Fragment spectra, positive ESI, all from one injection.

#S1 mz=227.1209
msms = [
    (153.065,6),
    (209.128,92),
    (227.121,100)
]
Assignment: Ion formula probably C11H19N2OS+. This scan alone may not settle the call. Elutes at 6.1 min.

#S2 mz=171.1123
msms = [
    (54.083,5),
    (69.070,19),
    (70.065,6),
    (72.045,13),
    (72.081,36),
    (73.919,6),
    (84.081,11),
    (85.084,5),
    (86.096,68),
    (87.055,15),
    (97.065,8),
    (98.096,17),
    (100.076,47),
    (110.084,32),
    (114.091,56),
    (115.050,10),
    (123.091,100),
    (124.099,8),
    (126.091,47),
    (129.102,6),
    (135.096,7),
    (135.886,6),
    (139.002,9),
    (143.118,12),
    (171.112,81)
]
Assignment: Ion C8H15N2O2+, likely [M+H]+ of C8H14N2O2; structure open. (p = 0.79). Elutes at 6.1 min.
Chance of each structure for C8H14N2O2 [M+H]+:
0.09 3-(2-methylpropyl)piperazine-2,5-dione, CC(C)CC1NC(=O)CNC1=O
0.08 CCC(C)C1NC(=O)CNC1=O
0.07 2-methyl-5-propan-2-yl-2,5-dihydropyrazine-3,6-diol, CC1N=C(O)C(C(C)C)N=C1O
0.06 1-methyl-6-propan-2-ylpiperazine-2,5-dione, CC(C)C1C(=O)NCC(=O)N1C
0.04 3-butan-2-ylpiperazine-2,6-dione, CCC(C)C1NCC(=O)NC1=O
0.66 something else
Fragment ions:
171.112 = C8H15N2O2+ (precursor)
143.118 = C7H15N2O+ (CO lost)
129.102 = C6H13N2O+ (C2H2O lost)
126.091 = C7H12NO+ (CH3NO lost)
123.091 = C7H11N2+ (CH4O2 lost)
115.050 = C4H7N2O2+ (C4H8 lost)
114.091 = C6H12NO+ (C2H3NO lost)
100.076 = C5H10NO+ (C3H5NO lost)
98.096 = C6H12N+ (C2H3NO2 lost)
97.065 = C6H9O+ (C2H6N2O lost)
87.055 = C3H7N2O+ (C5H8O lost)
86.096 = C5H12N+ (C3H3NO2 lost)
84.081 = C5H10N+ (C3H5NO2 lost)
72.081 = C4H10N+ (C4H5NO2 lost)
72.045 = C3H6NO+ (C5H9NO lost)
70.065 = C4H8N+ (C4H7NO2 lost)
69.070 = C5H9+ (C3H6N2O2 lost)

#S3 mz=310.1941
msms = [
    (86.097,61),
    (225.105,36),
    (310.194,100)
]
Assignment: Ion formula probably C16H28N3OS+. (p = 0.54). Elutes at 6.1 min.
Fragment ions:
310.194 = C16H28N3OS+ (precursor)
225.105 = C11H17N2OS+ (C5H11N lost)
86.097 = C5H12N+

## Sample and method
Method: positive ionization, MS/MS, C18 HPLC-HRMS
Run type: pooled QC
Study: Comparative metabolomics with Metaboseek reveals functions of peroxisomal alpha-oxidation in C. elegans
